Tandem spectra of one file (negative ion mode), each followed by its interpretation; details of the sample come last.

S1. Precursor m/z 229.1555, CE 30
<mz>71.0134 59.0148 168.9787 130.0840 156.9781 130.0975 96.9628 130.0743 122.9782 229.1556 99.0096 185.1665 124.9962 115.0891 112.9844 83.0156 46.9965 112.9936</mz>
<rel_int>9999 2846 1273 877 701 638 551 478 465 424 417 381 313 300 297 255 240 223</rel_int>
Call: Ion C11H21N2O3-, likely [M-H]- of C11H22N2O3; structure open. Likely class: Carboxylic acids and derivatives. This scan alone may not settle the call. The spectrum may be mixed. tR 188 s.
Ranked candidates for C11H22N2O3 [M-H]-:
Valylleucine, CC(C)CC(NC(=O)C(N)C(C)C)C(=O)O 17%
ValylIsoleucine, CCC(C)C(NC(=O)C(N)C(C)C)C(=O)O 9%
other 74%
Fragment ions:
m/z 59.0148 C2H3O2- (loss of C9H18N2O)
m/z 71.0134 C3H3O2- (loss of C8H18N2O)
m/z 99.0096 C4H3O3- (loss of C7H18N2)
m/z 229.1556 C11H21N2O3- (precursor)

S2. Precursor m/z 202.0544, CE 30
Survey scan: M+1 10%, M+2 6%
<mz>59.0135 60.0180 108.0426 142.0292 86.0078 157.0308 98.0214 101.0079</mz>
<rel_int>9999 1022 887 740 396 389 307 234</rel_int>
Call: Small ions: 59.0135 C2H3O2-. Candidate ion formulas, none certain: C8H12NO3S- 0.42. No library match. tR 188 s.

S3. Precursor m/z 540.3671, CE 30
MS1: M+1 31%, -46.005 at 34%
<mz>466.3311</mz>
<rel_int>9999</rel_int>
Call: Ion formula probably C26H55NO8P-. Likely class: Glycerophospholipids. tR 188 s.
Fragment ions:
m/z 466.3311 C23H49NO6P- (loss of C3H6O2)

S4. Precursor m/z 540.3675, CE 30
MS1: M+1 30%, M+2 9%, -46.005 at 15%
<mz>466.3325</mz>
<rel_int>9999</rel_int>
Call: Ion formula probably C26H55NO8P-. Likely class: Glycerophospholipids. tR 189 s.
Fragment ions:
m/z 466.3325 C23H49NO6P- (loss of C3H6O2)

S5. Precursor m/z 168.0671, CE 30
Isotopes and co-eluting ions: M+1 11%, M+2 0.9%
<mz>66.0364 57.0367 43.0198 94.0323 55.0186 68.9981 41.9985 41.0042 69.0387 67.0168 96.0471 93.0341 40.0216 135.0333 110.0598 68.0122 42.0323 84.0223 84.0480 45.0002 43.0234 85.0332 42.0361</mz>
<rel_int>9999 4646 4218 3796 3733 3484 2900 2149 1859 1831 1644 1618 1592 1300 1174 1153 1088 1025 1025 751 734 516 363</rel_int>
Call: Ion formula probably C8H10NO3-. Much of the strong signal is not assigned to this ion. tR 188 s.

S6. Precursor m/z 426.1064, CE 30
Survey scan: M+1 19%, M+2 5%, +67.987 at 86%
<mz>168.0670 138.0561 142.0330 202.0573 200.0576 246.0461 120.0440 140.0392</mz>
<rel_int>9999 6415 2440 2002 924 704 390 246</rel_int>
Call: Candidate ion formulas, none certain: C15H24NO11S- 0.44. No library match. tR 189 s.

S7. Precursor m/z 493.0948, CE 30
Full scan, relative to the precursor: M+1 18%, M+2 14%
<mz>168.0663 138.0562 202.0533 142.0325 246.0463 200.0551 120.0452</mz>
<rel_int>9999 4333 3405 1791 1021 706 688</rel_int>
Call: Ion formula probably C18H25N2O10S2-. tR 189 s.
Fragment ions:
m/z 120.0452 C7H6NO-
m/z 138.0562 C7H8NO2-
m/z 142.0325 C6H8NOS-
m/z 168.0663 C8H10NO3-
m/z 202.0533 C8H12NO3S-

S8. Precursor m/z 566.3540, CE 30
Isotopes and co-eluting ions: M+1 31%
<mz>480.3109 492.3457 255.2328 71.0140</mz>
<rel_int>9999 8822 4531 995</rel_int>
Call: Small ions: 71.0140 C3H3O2-. Formula: undetermined. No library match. tR 187 s.

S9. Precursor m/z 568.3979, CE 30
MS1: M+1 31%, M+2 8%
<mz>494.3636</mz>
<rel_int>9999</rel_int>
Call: Ion C28H59NO8P-, likely [M+CH3COO]- of C26H56NO6P; structure open. Likely class: Glycerophospholipids. tR 187 s.
Fragment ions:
m/z 494.3636 C25H53NO6P- (loss of C3H6O2)

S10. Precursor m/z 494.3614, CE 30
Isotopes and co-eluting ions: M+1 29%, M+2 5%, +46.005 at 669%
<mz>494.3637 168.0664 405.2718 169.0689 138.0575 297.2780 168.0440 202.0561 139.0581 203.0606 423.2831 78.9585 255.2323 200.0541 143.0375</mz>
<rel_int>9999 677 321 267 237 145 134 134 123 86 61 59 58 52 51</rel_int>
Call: Ion formula probably C25H53NO6P-. This ion alone may not settle the call. tR 188 s.

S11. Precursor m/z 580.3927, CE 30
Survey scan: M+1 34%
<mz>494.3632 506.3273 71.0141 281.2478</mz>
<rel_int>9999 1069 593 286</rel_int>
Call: Ion formula probably C29H57NO8P-. What was isolated is the M+2 isotope of that ion. tR 187 s.

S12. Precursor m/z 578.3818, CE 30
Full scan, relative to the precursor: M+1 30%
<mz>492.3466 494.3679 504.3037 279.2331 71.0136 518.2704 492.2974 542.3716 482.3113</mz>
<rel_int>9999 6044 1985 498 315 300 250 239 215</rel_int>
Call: Ion C29H57NO8P-, likely [M-H]- of C29H58NO8P; structure open. Likely class: Glycerophospholipids. tR 187 s.
Fragment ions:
m/z 279.2331 C18H31O2-
m/z 492.3466 C25H51NO6P- (loss of C4H6O2)

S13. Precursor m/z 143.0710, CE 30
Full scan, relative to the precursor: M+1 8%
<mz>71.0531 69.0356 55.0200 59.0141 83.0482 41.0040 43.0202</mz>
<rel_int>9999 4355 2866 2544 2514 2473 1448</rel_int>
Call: Ion formula C7H11O3-; adduct and structure open. tR 187 s.

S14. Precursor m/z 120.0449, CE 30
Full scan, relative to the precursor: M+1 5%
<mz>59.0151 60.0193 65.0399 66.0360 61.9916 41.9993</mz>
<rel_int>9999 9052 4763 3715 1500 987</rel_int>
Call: Ion formula C7H6NO-; adduct and structure open. This ion alone may not settle the call. Much of the strong signal is not assigned to this ion. tR 189 s.

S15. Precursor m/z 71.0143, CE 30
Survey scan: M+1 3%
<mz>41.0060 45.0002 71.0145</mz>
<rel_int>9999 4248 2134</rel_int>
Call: Ion formula C3H3O2-; adduct and structure open. May be an in-source fragment. tR 187 s.

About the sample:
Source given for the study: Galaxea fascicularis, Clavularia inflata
Instrument: ABI Sciex 6600 TripleTOF
Run details: method: HILIC, negative mode; time: 72 h; treatment: heat stress (33 °C); material: whole coral holobiont; chromatography: HILIC; ACQUITY UPLC BEH Amide (100 x 2.1mm,1.7um)
Study: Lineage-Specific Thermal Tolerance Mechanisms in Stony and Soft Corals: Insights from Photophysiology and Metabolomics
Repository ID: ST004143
